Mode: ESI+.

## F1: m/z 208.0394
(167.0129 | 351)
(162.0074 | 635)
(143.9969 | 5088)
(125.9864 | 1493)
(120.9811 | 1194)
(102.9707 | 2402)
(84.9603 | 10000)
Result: Likely calcium adduct ion: CaC7H10N3O2+. Confidence 0.80. Retention 5.9 min.

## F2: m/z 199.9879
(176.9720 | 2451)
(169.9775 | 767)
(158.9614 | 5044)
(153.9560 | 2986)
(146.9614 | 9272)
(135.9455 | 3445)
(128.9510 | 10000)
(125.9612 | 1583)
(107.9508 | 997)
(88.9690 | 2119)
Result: Likely inorganic or metal-containing ion. Confidence 0.80. Retention 6.0 min.

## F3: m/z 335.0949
(335.0951 | 10000) = C11H20NaO10+ (precursor)
(309.2449 | 156)
(305.0845 | 2688) = C10H18NaO9+ loss of CH2O
(304.1632 | 144)
(275.0741 | 2554) = C9H16NaO8+ loss of C2H4O2
(245.0634 | 2666) = C8H14NaO7+ loss of C3H6O3
(215.0527 | 1666) = C7H12NaO6+ loss of C4H8O4
(185.0819 | 146) = C9H13O4+ loss of C2H7NaO6
(185.0423 | 374) = C6H10NaO5+ loss of C5H10O5
(103.0394 | 1431) = C4H7O3+
Result: Likely formula C11H20O10 ([M+Na]+, ion C11H20NaO10+). Confidence 0.90. Retention 6.0 min.
Chance of each structure for C11H20O10 [M+Na]+: CC(=O)OCOCOCOCOCOCOCOC(C)=O (0.17); other (0.83)

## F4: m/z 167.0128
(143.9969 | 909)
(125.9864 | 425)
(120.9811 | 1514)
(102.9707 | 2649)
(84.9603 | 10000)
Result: Likely inorganic or metal-containing ion. Confidence 0.80. Retention 6.4 min.

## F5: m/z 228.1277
(228.1279 | 10000) = C9H18N5S+ (precursor)
(186.9563 | 504)
(186.0809 | 5107) = C6H12N5S+ loss of C3H6
(181.9508 | 822)
(163.9405 | 1083)
(146.9617 | 474)
(128.9511 | 433)
(123.9454 | 269)
(96.0563 | 380) = C4H6N3+ loss of C5H12N2S
(91.0330 | 255) = C2H7N2S+ loss of C7H11N3
Result: [M+H]+ of C9H17N5S, probably Ametryn, CCNc1nc(NC(C)C)nc(SC)n1. Class: Triazines. Confidence 0.74. Retention 6.4 min.
Chance of each structure for C9H17N5S [M+H]+: Ametryn, CCNc1nc(NC(C)C)nc(SC)n1 (0.74); other (0.26)

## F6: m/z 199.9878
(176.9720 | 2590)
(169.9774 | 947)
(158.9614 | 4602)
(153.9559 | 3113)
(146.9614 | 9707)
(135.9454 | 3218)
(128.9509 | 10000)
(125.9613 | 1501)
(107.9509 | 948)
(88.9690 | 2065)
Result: Likely inorganic or metal-containing ion. Confidence 0.80. Retention 6.4 min.

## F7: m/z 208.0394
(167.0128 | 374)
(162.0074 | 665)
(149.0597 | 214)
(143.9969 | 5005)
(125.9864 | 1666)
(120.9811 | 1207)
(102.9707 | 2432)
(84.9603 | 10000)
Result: Likely calcium adduct ion: CaC7H10N3O2+. Confidence 0.80. Retention 6.5 min.

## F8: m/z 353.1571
(353.1565 | 3521) = C16H26NaO7+ (precursor)
(223.0942 | 10000) = C10H16NaO4+ loss of C6H10O3
(165.0526 | 2214) = C7H10NaO3+ loss of C9H16O4
(163.0730 | 3818) = C8H12NaO2+ loss of C8H14O5
(138.0656 | 2152)
(137.0573 | 2427) = C6H10NaO2+
(125.0209 | 3069) = C4H6NaO3+
(123.0420 | 6460) = C5H8NaO2+
(121.0625 | 3037) = C6H10NaO+
(80.9484 | 1545)
Result: Tentative composition C16H26NaO7+. Confidence 0.74. Retention 6.5 min.
